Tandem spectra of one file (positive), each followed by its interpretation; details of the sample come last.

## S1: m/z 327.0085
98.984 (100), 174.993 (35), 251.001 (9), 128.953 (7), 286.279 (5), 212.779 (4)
Best ion formula, uncertain: C9H19Cl3O4P+. The call may need more than this one scan. tR 3.8 min.

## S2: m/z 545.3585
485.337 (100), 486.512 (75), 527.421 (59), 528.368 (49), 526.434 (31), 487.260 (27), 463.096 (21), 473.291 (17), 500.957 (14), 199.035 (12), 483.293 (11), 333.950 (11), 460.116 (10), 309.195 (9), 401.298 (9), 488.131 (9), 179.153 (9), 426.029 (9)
Best ion formula, uncertain: C31H49N2O6+. Some main peaks are unassigned, so the spectrum may be mixed. tR 7.0 min.

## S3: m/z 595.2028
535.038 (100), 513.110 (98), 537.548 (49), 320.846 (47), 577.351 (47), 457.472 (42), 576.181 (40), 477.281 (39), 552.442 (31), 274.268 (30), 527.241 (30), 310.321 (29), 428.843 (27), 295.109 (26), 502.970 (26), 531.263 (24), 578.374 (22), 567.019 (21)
Best ion formula, uncertain: C28H35O14+. Some main peaks are unassigned, so the spectrum may be mixed. tR 9.0 min.

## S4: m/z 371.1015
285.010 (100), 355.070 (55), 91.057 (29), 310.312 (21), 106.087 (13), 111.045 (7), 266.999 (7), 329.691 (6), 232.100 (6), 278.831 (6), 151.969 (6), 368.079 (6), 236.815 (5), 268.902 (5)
Low-mass fragments fit 111.045 C6H7O2+, 106.087 C4H12NO2+. tR 10.4 min.

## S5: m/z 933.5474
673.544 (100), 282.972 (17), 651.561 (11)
Lipid PI 40:6 (C49H83O13P, [M+Na]+); chains and positions are not fixed. A better scan would help confirm this. tR 17.0 min.

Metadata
Source: Homo sapiens
Mass spectrometer: LTQ Orbitrap Velos
Study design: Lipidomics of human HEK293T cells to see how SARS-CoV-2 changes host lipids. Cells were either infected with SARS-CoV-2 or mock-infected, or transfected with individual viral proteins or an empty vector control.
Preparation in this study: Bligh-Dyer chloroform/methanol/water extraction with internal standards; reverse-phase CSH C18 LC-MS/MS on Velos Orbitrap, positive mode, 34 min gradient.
Treatment: empty vector control (PLVX)
Strain: HEK293T
Material: cells
Time: 48 h
Dataset: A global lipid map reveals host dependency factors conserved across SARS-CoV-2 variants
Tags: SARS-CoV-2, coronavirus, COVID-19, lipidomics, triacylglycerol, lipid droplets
